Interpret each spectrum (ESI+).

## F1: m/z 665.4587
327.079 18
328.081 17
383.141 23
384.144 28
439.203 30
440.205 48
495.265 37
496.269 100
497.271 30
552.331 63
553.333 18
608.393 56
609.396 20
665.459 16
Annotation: The ion is C42H64O4P+. The selected precursor is its M+2 isotope peak. tR 12.0 min. CE 15.

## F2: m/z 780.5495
87.046 4
89.061 9
125.000 4
146.983 5 C2H5NaO4P+
184.074 44
383.332 3 C27H43O+
575.497 14
576.500 6
597.486 43
598.485 19
599.497 4
721.478 25 C39H71NaO8P+ loss of C3H9N
722.479 13 C38H70NNaO8P+ loss of C4H10
780.551 100 C42H80NNaO8P+ (precursor)
Annotation: Best ion formula, uncertain: C42H80NNaO8P+. Likely class: Glycerophospholipids. The spectrum may be mixed. tR 10.9 min. CE 15.

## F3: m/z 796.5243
86.096 3 C5H12N+
89.060 3
133.086 2
162.959 2
184.074 21
575.505 3
613.453 2
737.451 41 C39H71KO8P+ loss of C3H9N
738.453 22 C38H70KNO8P+ loss of C4H10
739.438 2
739.456 8
740.444 2
740.464 1
796.525 100 C42H80KNO8P+ (precursor)
Annotation: Probably PC 34:2, C42H80NO8P, as [M+K]+. Another ion of the same compound would help confirm this. tR 10.1 min. CE 15.

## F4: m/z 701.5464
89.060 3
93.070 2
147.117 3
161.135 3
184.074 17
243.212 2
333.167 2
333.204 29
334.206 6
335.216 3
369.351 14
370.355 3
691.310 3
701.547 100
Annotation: Unknown. The spectrum may be mixed. tR 11.7 min. CE 15.

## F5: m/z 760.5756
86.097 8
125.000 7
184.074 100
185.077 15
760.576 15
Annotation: Probably PC 34:2, C42H80NO8P, as [M+H]+. The selected precursor is its M+2 isotope peak. tR 10.1 min. CE 15.

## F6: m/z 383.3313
81.070 4 C6H9+
93.070 2 C7H9+
95.087 3 C7H11+
105.070 4 C8H9+
107.050 3 C7H7O+
107.086 2 C8H11+
129.070 2 C10H9+
131.086 3 C10H11+
145.102 2 C11H13+
157.102 5 C12H13+
161.099 2
185.133 2 C14H17+ loss of C13H26O
247.242 3 C18H31+ loss of C9H12O
383.332 100 C27H43O+ (precursor)
Annotation: Best ion formula, uncertain: C27H43O+. Likely class: Steroids and steroid derivatives. tR 11.0 min. CE 15.
Ranked candidates: 10% 7-dehydrodesmosterol, CC(C)=CCCC(C)C1CCC2C3=CC=C4CC(O)CCC4(C)C3CCC21C as [M+H]+ | 8% CC(C)CCCC(C)C1CCC2C3C(C=O)=C4C=CCCC4(C)C3CCC12C as [M+H]+ | 8% CC(C)=CCCC(C)=C1CCC2C3CC=C4CC(O)CCC4(C)C3CCC12C as [M+H]+ | 6% alfacalcidol, C=C1C(=CC=C2CCCC3(C)C2CCC3C(C)CCCC(C)C)CC(O)CC1O as [M+H-H2O]+ | 68% not listed

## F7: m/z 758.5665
86.097 9 C5H12N+
125.001 4
133.087 4
153.094 3
184.074 100 C5H15NO4P+
185.078 6
281.054 3
369.354 3
370.778 3
383.332 9 C27H43O+
389.196 5
391.206 5
393.223 3
758.567 29 C42H81NO8P+ (precursor)
Annotation: Ion C42H81NO8P+, likely [M+H]+ of C42H80NO8P; structure open. Likely class: Glycerophospholipids. The spectrum may be mixed. tR 12.2 min. CE 15.

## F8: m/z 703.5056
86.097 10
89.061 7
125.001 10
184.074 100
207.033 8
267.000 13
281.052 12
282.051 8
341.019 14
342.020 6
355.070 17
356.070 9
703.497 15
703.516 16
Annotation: Unknown. The spectrum may be mixed. tR 10.9 min. CE 15.

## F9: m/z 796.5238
86.097 3 C5H12N+
89.060 3
162.958 2
184.074 18
383.331 3 C27H43O+
384.338 2
575.498 2
576.506 3
613.464 1
722.495 1
737.449 43 C39H71KO8P+ loss of C3H9N
738.454 23 C38H70KNO8P+ loss of C4H10
739.452 8
796.525 100 C42H80KNO8P+ (precursor)
Annotation: Probably PC 34:2, C42H80NO8P, as [M+K]+. Another ion of the same compound would help confirm this. tR 10.3 min. CE 15.

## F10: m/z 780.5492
86.097 3 C5H12N+
146.982 7 C2H5NaO4P+
184.074 9
383.333 1
465.237 2 C23H39NaO6P+
575.502 11
576.504 4
597.483 41
598.488 17
599.494 5
721.476 34 C39H71NaO8P+ loss of C3H9N
722.479 16
723.485 3
780.550 100 C42H80NNaO8P+ (precursor)
Annotation: A weak lead: PC 34:2, C42H80NO8P, [M+Na]+. tR 10.5 min. CE 15.

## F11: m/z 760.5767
86.097 9 C5H12N+
125.001 7 C2H6O4P+
184.074 100 C5H15NO4P+
185.077 16
186.079 4
760.575 16
Annotation: Ion C42H83NO8P+, likely [M+H]+ of C42H82NO8P; structure open. Likely class: Glycerophospholipids. A better scan would help confirm this. tR 10.0 min. CE 15.

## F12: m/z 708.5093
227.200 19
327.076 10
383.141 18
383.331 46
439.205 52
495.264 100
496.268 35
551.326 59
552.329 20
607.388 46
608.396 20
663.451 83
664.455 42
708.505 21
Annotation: Losses from the precursor: C2H7N to 663.451. tR 12.1 min. CE 15.

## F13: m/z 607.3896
327.078 43 C18H16O4P+
328.082 7
383.141 43 C22H24O4P+
383.331 15 C27H43O+
384.143 6
439.203 66 C26H32O4P+ loss of C12H24
440.206 18
495.265 100 C30H40O4P+ loss of C8H16
496.268 39
497.271 5
551.326 42 C34H48O4P+ loss of C4H8
552.325 8
552.334 17 C34H49O4P+•
607.389 27 C38H56O4P+ (precursor)
Annotation: Ion C38H56O4P+, likely [M+H]+ of C38H55O4P; structure open. Likely class: Organic phosphoric acids and derivatives. tR 12.0 min. CE 15.
Ranked candidates for C38H55O4P [M+H]+: 20% CC(C)(C)c1ccc(OP(=O)(Oc2ccc(C(C)(C)C)cc2C(C)(C)C)Oc2ccc(C(C)(C)C)cc2C(C)(C)C)cc1 (in silico) | 80% not listed

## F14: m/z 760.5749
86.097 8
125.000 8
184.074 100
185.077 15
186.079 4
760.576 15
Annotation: Lipid PC 34:2 (C42H80NO8P, [M+H]+); chains and positions are not fixed. The selected precursor is its M+2 isotope peak. tR 10.5 min. CE 15.

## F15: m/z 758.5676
86.097 7 C5H12N+
125.000 5 C2H6O4P+
184.074 100 C5H15NO4P+
185.077 3
369.351 3
391.209 5
758.569 34 C42H81NO8P+ (precursor)
Annotation: A weak lead: PC 34:2, C42H80NO8P, [M+H]+. The spectrum may be mixed. tR 11.7 min. CE 15.

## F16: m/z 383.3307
81.070 3 C6H9+
93.070 2 C7H9+
95.086 5 C7H11+
105.071 3 C8H9+
107.086 2 C8H11+
142.079 3 C11H10+•
145.101 3 C11H13+
147.118 2 C11H15+
157.102 6 C12H13+
159.117 2 C12H15+
250.976 4
267.001 2
365.321 3 C27H41+ loss of H2O
383.331 100 C27H43O+ (precursor)
Annotation: Tentatively alfacalcidol, C=C1C(=CC=C2CCCC3(C)C2CCC3C(C)CCCC(C)C)CC(O)CC1O or a related isomer (C27H44O2, [M+H-H2O]+). tR 10.0 min. CE 15.
Ranked candidates: 38% alfacalcidol, C=C1C(=CC=C2CCCC3(C)C2CCC3C(C)CCCC(C)C)CC(O)CC1O as [M+H-H2O]+ | 8% C=C1C(O)CC(=CC=C2CCCC3(C)C2CCC3C(C)CCCC(C)C)CC1O as [M+H-H2O]+ | 7% CC(C)CCCC(C)C1CCC2C3=CC=C4CC(O)C=CC4(C)C3CCC21C as [M+H]+ | 6% C=C1CC(O)C(O)CC1=CC=C1CCCC2(C)C1CCC2C(C)CCCC(C)C as [M+H-H2O]+ | 6% C=C1C(=CC=C2CCCC3(C)C2CCC3C(C)CCCC(C)C)CCC(O)C1O as [M+H-H2O]+ | 35% not listed

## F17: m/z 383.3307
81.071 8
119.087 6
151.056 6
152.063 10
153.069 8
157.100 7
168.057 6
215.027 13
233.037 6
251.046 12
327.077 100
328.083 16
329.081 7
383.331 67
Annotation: The ion is C27H43O+. A better scan would help confirm this. Much of the strong signal is not assigned to this ion. tR 11.9 min. CE 15.

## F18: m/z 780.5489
86.098 3 C5H12N+
146.983 6 C2H5NaO4P+
184.074 14
356.072 2
383.331 2
575.502 13
576.504 7
597.485 44
598.486 15
599.491 5
721.478 27 C39H71NaO8P+ loss of C3H9N
722.481 17
723.486 4
780.549 100 C42H80NNaO8P+ (precursor)
Annotation: A weak lead: PC 34:2, C42H80NO8P, [M+Na]+. tR 10.6 min. CE 15.

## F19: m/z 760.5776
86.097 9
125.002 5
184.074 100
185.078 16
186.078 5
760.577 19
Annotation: Lipid PC 34:2 (C42H80NO8P, [M+H]+); chains and positions are not fixed. The selected precursor is its M+2 isotope peak. The spectrum may be mixed. tR 10.9 min. CE 15.

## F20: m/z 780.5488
86.098 3 C5H12N+
146.984 8 C4H4O4P+
184.074 23
383.331 6
465.236 6 C23H39NaO6P+
575.502 16
576.506 3
597.485 43
598.488 17
599.500 5
721.476 31 C39H71NaO8P+ loss of C3H9N
721.495 5
722.480 14
780.549 100 C42H80NNaO8P+ (precursor)
Annotation: Probably PC 34:2, C42H80NO8P, as [M+Na]+. Another ion of the same compound would help confirm this. The spectrum may be mixed. tR 10.8 min. CE 15.

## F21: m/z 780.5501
86.097 2 C5H12N+
146.982 7 C2H5NaO4P+
184.074 13
465.238 2 C23H39NaO6P+
575.502 14
576.507 5
577.510 2
597.484 39
598.488 16
599.490 5
721.477 31 C39H71NaO8P+ loss of C3H9N
722.480 15
723.486 4
780.551 100 C42H80NNaO8P+ (precursor)
Annotation: A weak lead: PC 34:2, C42H80NO8P, [M+Na]+. tR 10.2 min. CE 15.

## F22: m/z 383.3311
81.070 4 C6H9+
91.055 2 C7H7+
93.070 3 C7H9+
95.086 3 C7H11+
105.070 2 C8H9+
107.048 4 C7H7O+
107.086 4 C8H11+
131.086 4 C10H11+
133.102 3 C10H13+
145.101 3 C11H13+
157.102 8 C12H13+
159.117 3 C12H15+
365.320 3 C27H41+ loss of H2O
383.331 100 C27H43O+ (precursor)
Annotation: Tentatively alfacalcidol, C=C1C(=CC=C2CCCC3(C)C2CCC3C(C)CCCC(C)C)CC(O)CC1O or a related isomer (C27H44O2, [M+H-H2O]+). tR 10.2 min. CE 15.
Ranked candidates: 36% alfacalcidol, C=C1C(=CC=C2CCCC3(C)C2CCC3C(C)CCCC(C)C)CC(O)CC1O as [M+H-H2O]+ | 23% CC(C)CCCC(C)C1CCC2C3=CC=C4CC(O)C=CC4(C)C3CCC21C as [M+H]+ | 8% C=C1CCC(O)CC1=CC(O)=C1CCCC2(C)C1CCC2C(C)CCCC(C)C as [M+H-H2O]+ | 6% C=C1CC(O)C(O)CC1=CC=C1CCCC2(C)C1CCC2C(C)CCCC(C)C as [M+H-H2O]+ | 6% C=C1CCC(O)(O)CC1=CC=C1CCCC2(C)C1CCC2C(C)CCCC(C)C as [M+H-H2O]+ | 21% not listed

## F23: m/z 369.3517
91.055 30 C7H7+
93.070 23 C7H9+
105.070 37 C8H9+
107.087 36
109.101 34 C8H13+
119.086 39 C9H11+
121.103 30 C9H13+
133.103 41
145.102 32 C11H13+
147.118 37
149.133 22 C11H17+
161.133 50 C12H17+
266.999 31
369.353 100 C27H45+ (precursor)
Annotation: Best ion formula, uncertain: C27H45+. tR 11.6 min. CE 15.
Ranked candidates for C27H44 [M+H]+: 10% CC(C)CCCC(C)C1CCC2C3C=CC4=CCCCC4(C)C3CCC12C | 9% CC(C)C(C)C=CC(C)C1CCC2C3=CCC4CCCC4(C)C3CCC21C | 5% Cholesta-3,5-diene, CC(C)CCCC(C)C1CCC2C3CC=C4C=CCCC4(C)C3CCC12C | 3% CC(C)CC=CC(C)C1CCC2C3CC=C4CCCCC4(C)C3CCC12C | 73% not listed

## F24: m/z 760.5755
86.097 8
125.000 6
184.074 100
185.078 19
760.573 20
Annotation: Lipid PC 34:2 (C42H80NO8P, [M+H]+); chains and positions are not fixed. The selected precursor is its M+2 isotope peak. The spectrum may be mixed. tR 10.8 min. CE 15.

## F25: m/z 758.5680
86.097 9 C5H12N+
125.000 6 C2H6O4P+
184.074 100 C5H15NO4P+
185.077 5
758.568 27 C42H81NO8P+ (precursor)
Annotation: A weak lead: PC 34:2, C42H80NO8P, [M+H]+. tR 9.9 min. CE 15.

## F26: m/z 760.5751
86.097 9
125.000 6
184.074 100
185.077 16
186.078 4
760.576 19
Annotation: Lipid PC 34:2 (C42H80NO8P, [M+H]+); chains and positions are not fixed. The selected precursor is its M+2 isotope peak. tR 10.6 min. CE 15.

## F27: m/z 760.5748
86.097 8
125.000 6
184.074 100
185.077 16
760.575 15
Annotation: Probably PC 34:2, C42H80NO8P, as [M+H]+. The selected precursor is its M+2 isotope peak. tR 10.3 min. CE 15.

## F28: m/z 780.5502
86.097 4 C5H12N+
125.000 3
146.982 6 C2H5NaO4P+
184.074 31
465.238 3 C23H39NaO6P+
575.502 14
576.505 5
597.484 40
598.487 19
599.490 3
721.475 34 C39H71NaO8P+ loss of C3H9N
722.481 16
723.484 3
780.550 100 C42H80NNaO8P+ (precursor)
Annotation: A weak lead: PC 34:2, C42H80NO8P, [M+Na]+. tR 10.1 min. CE 15.

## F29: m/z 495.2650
327.078 100 C18H16O4P+ loss of C12H24
328.081 28
329.082 4
383.140 49 C22H24O4P+ loss of C8H16
384.142 11
385.148 5
439.202 66 C26H32O4P+ loss of C4H8
440.206 24
495.266 60 C30H40O4P+ (precursor)
Annotation: [M+H]+ of C30H39O4P; best candidate, uncertain: tris(4-tert-butylphenyl) phosphate, CC(C)(C)c1ccc(OP(=O)(Oc2ccc(C(C)(C)C)cc2)Oc2ccc(C(C)(C)C)cc2)cc1. Likely class: Organic phosphoric acids and derivatives. tR 12.0 min. CE 15.
Ranked candidates for C30H39O4P [M+H]+: 51% tris(4-tert-butylphenyl) phosphate, CC(C)(C)c1ccc(OP(=O)(Oc2ccc(C(C)(C)C)cc2)Oc2ccc(C(C)(C)C)cc2)cc1 | 9% Tris(tert-butylphenyl) phosphate, CC(C)(C)c1ccccc1OP(=O)(Oc1ccccc1C(C)(C)C)Oc1ccccc1C(C)(C)C | 6% tris[4-(2-methylpropyl)phenyl] phosphate, CC(C)Cc1ccc(OP(=O)(Oc2ccc(CC(C)C)cc2)Oc2ccc(CC(C)C)cc2)cc1 | 34% not listed

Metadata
Acquired on: Waters SYNAPT G2-S
